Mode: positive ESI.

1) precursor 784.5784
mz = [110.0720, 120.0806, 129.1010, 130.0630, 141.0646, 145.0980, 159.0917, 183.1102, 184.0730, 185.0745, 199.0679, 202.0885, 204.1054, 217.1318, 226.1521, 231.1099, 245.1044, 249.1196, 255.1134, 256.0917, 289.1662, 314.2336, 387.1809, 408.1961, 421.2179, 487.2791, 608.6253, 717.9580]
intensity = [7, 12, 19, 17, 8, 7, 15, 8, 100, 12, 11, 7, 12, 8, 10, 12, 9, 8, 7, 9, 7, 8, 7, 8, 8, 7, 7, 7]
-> Likely formula C44H82NO8P ([M+H]+, ion C44H83NO8P+). Observed at 602 s.
Fragment ions: 487.2791 C25H44O7P+; 314.2336 C17H32NO4+; 255.1134 C13H20O3P+; 184.0730 C5H15NO4P+

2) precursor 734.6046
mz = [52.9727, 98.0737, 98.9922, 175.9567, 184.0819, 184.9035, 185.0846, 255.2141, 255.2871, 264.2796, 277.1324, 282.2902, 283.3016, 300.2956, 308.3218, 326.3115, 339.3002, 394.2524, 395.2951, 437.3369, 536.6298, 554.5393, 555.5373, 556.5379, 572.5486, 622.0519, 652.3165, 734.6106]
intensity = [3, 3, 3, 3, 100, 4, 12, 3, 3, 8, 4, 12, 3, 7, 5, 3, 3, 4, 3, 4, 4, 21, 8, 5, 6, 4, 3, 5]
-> Precursor loses C6H12O6 to 554.5393. Formula candidates: C41H85NO7P+ 0.54. If right, neutral C41H84NO7P, [M+H]+. Observed at 741 s.

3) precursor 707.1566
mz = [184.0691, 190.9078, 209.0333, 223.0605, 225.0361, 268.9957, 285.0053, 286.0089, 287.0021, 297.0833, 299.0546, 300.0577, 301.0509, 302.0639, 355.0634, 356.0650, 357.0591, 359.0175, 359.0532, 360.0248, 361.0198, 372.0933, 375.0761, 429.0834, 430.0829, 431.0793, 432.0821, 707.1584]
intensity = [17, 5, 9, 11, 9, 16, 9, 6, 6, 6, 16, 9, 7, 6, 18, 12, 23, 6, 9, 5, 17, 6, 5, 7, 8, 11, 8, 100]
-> Formula candidates: C30H31N2O18+ 0.10. Observed at 818 s.

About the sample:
Source: Homo sapiens
Mass spectrometer: maXis
Study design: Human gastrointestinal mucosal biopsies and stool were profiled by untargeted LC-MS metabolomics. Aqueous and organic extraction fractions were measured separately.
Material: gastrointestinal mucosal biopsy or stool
Method: aqueous extract, maXis
Title: Human dataset
Tags: Human, Gastrointestinal tract
